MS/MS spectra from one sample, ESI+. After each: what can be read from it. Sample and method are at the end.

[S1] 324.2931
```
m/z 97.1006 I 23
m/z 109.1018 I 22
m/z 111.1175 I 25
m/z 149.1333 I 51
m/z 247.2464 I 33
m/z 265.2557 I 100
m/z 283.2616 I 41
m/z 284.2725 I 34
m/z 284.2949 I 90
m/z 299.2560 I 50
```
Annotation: Tentative composition C20H38NO2+. Estimated probability 0.53. tR 631 s.
Peak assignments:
- 97.1006 C7H13+
- 109.1018 C8H13+
- 111.1175 C8H15+
- 149.1333 C11H17+
- 247.2464 C18H31+ loss of C2H7NO2
- 265.2557 C18H33O+ loss of C2H5NO
- 283.2616 C18H35O2+ loss of C2H3N

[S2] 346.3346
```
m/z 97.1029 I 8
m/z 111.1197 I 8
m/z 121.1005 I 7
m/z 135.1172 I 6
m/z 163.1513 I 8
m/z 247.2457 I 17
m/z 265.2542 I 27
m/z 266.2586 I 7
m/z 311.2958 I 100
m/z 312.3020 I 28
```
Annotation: C20H44NO3+; most likely C20H40O3 as [M+NH4]+. No structure assigned. Class: Fatty Acyls. Estimated probability 0.95. tR 621 s.
Ranked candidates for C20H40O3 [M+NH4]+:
- ethyl 12-hydroxyoctadecanoate, CCCCCCC(O)CCCCCCCCCCC(=O)OCC 13%
- ethyl 9-hydroxyoctadecanoate, CCCCCCCCCC(O)CCCCCCCC(=O)OCC 10%
- ethyl 7-hydroxyoctadecanoate, CCCCCCCCCCCC(O)CCCCCC(=O)OCC 6%
- CCCCCCCCCCC(O)CCCCCCC(=O)OCC (in silico) 4%
- ethyl 10-hydroxyoctadecanoate, CCCCCCCCC(O)CCCCCCCCC(=O)OCC 4%
- something else 63%
Peak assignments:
- 97.1029 C7H13+
- 121.1005 C9H13+
- 135.1172 C10H15+
- 247.2457 C18H31+ loss of C2H13NO3
- 265.2542 C18H33O+ loss of C2H11NO2
- 311.2958 C20H39O2+ loss of H2O + NH3

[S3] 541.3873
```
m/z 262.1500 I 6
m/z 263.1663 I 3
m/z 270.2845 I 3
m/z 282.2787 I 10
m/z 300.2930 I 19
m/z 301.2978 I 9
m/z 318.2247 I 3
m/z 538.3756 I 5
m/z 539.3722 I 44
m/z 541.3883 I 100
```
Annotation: Tentative composition C34H53O5+. A better scan would help confirm this. tR 639 s.

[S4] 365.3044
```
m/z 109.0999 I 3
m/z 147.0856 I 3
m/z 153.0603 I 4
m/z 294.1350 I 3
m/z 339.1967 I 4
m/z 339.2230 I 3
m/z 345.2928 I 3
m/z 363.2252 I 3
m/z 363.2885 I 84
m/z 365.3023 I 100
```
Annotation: Ion formula C21H42NaO3+; adduct and structure open. This ion alone may not settle the call. tR 629 s.

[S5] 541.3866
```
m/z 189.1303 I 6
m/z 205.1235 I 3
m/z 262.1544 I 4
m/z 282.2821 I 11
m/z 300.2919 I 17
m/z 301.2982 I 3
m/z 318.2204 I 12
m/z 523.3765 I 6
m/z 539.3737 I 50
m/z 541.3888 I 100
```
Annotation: Tentative composition C34H53O5+. A better scan would help confirm this. tR 649 s.

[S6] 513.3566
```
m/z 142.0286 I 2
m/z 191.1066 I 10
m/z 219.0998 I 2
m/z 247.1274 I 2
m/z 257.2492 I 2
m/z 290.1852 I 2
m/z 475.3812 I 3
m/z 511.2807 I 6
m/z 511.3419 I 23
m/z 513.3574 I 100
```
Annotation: Tentative composition C30H50NaO5+. A better scan would help confirm this. tR 619 s.

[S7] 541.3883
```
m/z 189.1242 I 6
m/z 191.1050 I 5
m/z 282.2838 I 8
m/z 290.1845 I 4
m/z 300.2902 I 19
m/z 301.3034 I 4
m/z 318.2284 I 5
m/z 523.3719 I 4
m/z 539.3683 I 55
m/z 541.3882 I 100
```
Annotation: Tentative composition C34H53O5+. A better scan would help confirm this. tR 641 s.

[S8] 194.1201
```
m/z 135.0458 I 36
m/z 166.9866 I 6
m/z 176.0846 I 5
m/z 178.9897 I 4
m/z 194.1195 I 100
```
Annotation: Ion formula C11H16NO2+; adduct and structure open. A better scan would help confirm this. Estimated probability 0.90. tR 643 s.
Peak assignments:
- 135.0458 C8H7O2+ loss of C3H9N
- 194.1195 C11H16NO2+ (precursor)

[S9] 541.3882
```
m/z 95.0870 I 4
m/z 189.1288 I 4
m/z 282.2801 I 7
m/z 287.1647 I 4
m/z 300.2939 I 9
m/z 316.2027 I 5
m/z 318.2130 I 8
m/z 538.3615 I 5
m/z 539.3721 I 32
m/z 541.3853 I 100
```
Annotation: Candidate ion formulas, none certain: C29H53N2O7+, score 0.31. Fragments with one fitting formula: 95.0870 C7H11+. tR 624 s.

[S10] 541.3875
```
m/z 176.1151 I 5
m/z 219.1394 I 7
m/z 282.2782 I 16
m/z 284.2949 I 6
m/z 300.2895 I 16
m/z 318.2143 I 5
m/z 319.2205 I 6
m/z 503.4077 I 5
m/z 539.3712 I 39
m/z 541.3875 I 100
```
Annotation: Tentative composition C34H53O5+. A better scan would help confirm this. tR 647 s.

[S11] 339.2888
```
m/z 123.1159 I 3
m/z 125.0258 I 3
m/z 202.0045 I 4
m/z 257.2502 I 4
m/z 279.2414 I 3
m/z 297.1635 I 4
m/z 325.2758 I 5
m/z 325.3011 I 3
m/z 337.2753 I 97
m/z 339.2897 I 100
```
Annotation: Ion formula C21H39O3+; adduct and structure open. A better scan would help confirm this. tR 618 s.

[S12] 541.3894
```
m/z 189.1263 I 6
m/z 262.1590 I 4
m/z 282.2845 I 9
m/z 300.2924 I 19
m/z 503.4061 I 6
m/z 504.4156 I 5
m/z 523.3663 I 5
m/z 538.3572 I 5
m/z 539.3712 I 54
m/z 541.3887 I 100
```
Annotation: Tentative composition C34H53O5+. A better scan would help confirm this. tR 643 s.

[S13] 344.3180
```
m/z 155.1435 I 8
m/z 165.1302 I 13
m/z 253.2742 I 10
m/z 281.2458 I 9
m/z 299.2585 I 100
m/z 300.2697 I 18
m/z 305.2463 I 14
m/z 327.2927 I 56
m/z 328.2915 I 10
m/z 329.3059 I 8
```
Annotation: Tentative composition C20H42NO3+. Estimated probability 0.76. tR 637 s.
Ranked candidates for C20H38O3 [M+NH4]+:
- ethyl 3-oxooctadecanoate, CCCCCCCCCCCCCCCC(=O)CC(=O)OCC 15%
- decanoyl decanoate, CCCCCCCCCC(=O)OC(=O)CCCCCCCCC 4%
- something else 81%
Peak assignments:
- 155.1435 C10H19O+
- 165.1302 C11H17O+
- 281.2458 C18H33O2+ loss of C2H9NO
- 299.2585 C18H35O3+ loss of C2H7N
- 327.2927 C20H39O3+ loss of NH3

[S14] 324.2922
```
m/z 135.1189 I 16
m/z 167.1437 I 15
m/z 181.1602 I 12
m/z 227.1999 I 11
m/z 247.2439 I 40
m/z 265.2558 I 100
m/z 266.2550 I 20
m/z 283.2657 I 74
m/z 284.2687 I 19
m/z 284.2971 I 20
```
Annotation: Tentative composition C20H38NO2+. A better scan would help confirm this. Estimated probability 0.87. tR 629 s.
Peak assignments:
- 135.1189 C10H15+
- 167.1437 C11H19O+
- 181.1602 C12H21O+
- 227.1999 C14H27O2+ loss of C6H11N
- 247.2439 C18H31+ loss of C2H7NO2
- 265.2558 C18H33O+ loss of C2H5NO
- 283.2657 C18H35O2+ loss of C2H3N

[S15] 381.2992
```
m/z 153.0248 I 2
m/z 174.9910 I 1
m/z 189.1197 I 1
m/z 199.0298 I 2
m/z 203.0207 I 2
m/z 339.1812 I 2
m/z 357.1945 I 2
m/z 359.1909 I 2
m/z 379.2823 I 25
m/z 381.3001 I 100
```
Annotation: Tentative composition C21H42NaO4+. A better scan would help confirm this. tR 627 s.

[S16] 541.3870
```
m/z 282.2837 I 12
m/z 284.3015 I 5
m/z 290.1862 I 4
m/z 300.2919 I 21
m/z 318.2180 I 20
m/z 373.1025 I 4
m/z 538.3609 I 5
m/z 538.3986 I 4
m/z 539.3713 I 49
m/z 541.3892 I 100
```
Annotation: Candidate ion formulas, none certain: C29H53N2O7+, score 0.13. tR 625 s.

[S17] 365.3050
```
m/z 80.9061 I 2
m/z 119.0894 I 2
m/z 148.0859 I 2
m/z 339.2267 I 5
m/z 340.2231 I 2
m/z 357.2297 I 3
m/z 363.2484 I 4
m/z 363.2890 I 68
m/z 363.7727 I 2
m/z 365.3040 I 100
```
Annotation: Ion formula C21H42NaO3+; adduct and structure open. This ion alone may not settle the call. tR 628 s.

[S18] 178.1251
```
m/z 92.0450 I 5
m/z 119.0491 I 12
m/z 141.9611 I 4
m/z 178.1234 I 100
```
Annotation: Ion formula C11H16NO+; adduct and structure open. A better scan would help confirm this. Estimated probability 0.95. tR 644 s.
Peak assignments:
- 119.0491 C8H7O+ loss of C3H9N
- 178.1234 C11H16NO+ (precursor)

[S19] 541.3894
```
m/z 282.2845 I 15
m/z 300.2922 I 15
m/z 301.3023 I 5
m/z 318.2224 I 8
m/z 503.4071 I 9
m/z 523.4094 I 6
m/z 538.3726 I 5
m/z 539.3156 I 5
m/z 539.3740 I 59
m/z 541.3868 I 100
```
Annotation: Tentative composition C34H53O5+. A better scan would help confirm this. tR 648 s.

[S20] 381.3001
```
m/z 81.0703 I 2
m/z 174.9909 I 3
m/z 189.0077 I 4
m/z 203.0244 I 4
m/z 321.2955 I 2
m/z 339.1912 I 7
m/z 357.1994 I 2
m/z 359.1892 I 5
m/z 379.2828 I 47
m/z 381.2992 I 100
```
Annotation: Tentative composition C21H42NaO4+. A better scan would help confirm this. tR 630 s.

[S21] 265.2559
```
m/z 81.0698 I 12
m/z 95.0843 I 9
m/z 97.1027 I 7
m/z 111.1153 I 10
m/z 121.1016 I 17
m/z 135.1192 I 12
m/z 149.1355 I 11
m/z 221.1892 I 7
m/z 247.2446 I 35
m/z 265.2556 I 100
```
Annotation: Ion formula C18H33O+; adduct and structure open. A better scan would help confirm this. Estimated probability 0.97. tR 620 s.
Peak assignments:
- 81.0698 C6H9+
- 95.0843 C7H11+
- 97.1027 C7H13+
- 121.1016 C9H13+
- 135.1192 C10H15+
- 221.1892 C15H25O+ loss of C3H8
- 247.2446 C18H31+ loss of H2O
- 265.2556 C18H33O+ (precursor)

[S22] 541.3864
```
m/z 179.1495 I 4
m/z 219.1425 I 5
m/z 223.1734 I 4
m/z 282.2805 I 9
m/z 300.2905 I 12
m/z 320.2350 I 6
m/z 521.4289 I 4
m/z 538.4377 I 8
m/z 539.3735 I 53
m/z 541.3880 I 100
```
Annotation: Tentative composition C34H53O5+. A better scan would help confirm this. tR 644 s.

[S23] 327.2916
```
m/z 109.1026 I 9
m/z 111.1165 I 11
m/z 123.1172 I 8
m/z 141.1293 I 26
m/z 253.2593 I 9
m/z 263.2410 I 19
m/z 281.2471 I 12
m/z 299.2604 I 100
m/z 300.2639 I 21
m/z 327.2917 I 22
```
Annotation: Tentative composition C20H39O3+. A better scan would help confirm this. Estimated probability 0.80. tR 635 s.
Peak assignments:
- 109.1026 C8H13+
- 111.1165 C8H15+
- 123.1172 C9H15+
- 141.1293 C9H17O+
- 263.2410 C18H31O+ loss of C2H8O2
- 281.2471 C18H33O2+ loss of C2H6O
- 299.2604 C18H35O3+ loss of C2H4
- 327.2917 C20H39O3+ (precursor)

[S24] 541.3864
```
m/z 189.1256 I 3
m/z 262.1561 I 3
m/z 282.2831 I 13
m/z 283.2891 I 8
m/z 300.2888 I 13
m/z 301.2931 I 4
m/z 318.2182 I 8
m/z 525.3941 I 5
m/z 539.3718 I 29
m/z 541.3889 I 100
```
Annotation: Candidate ion formulas, none certain: C29H53N2O7+, score 0.34. tR 638 s.

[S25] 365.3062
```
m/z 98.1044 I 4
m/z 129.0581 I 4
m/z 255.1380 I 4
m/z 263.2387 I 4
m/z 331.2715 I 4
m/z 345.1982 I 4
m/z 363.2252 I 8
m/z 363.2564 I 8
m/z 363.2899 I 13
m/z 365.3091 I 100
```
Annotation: Tentative composition C21H42NaO3+. A better scan would help confirm this. tR 620 s.

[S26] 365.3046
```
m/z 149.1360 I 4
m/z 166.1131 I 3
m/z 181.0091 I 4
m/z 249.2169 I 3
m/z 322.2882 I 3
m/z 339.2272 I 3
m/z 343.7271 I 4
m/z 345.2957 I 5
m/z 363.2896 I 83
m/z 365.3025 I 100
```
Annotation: Ion formula C21H42NaO3+; adduct and structure open. This ion alone may not settle the call. tR 626 s.

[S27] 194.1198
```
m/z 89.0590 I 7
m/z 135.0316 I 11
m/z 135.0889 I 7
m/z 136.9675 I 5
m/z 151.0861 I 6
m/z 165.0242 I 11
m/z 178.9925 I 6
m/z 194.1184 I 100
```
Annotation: Tentative composition C11H16NO2+. A better scan would help confirm this. tR 645 s.

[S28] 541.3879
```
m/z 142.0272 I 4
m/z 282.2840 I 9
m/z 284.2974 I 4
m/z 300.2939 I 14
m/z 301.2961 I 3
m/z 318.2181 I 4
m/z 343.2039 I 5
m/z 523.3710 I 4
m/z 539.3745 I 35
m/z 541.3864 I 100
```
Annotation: Candidate ion formulas, none certain: C29H53N2O7+, score 0.11. tR 623 s.

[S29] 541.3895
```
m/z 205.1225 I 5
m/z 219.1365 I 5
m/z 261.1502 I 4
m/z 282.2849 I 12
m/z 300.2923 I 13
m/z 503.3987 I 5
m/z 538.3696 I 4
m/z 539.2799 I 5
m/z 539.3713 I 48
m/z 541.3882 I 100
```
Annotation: Tentative composition C34H53O5+. A better scan would help confirm this. tR 650 s.

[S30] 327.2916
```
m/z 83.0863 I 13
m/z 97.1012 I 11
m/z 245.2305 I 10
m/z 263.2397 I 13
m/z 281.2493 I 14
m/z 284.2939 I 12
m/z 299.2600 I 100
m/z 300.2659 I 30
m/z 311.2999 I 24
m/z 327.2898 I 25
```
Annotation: Tentative composition C20H39O3+. Estimated probability 0.78. tR 634 s.
Peak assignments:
- 83.0863 C6H11+
- 97.1012 C7H13+
- 245.2305 C18H29+ loss of C2H10O3
- 263.2397 C18H31O+ loss of C2H8O2
- 281.2493 C18H33O2+ loss of C2H6O
- 299.2600 C18H35O3+ loss of C2H4
- 327.2898 C20H39O3+ (precursor)

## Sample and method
Sample origin: Mus musculus
Acquired on: maXis
Study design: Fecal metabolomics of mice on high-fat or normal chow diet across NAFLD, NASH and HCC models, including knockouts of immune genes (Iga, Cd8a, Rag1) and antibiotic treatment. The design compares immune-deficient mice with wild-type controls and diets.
Sample metadata: treatment: high-fat diet; material: feces; health: NASH, HCC, CD8KO; genotype: Cd8a knockout; extract: ethanol-water (9:1); method: reverse phase C18, ESI positive, maXis Impact HD; antibiotics: none; time: 11 months; strain: C57Bl/6
Study: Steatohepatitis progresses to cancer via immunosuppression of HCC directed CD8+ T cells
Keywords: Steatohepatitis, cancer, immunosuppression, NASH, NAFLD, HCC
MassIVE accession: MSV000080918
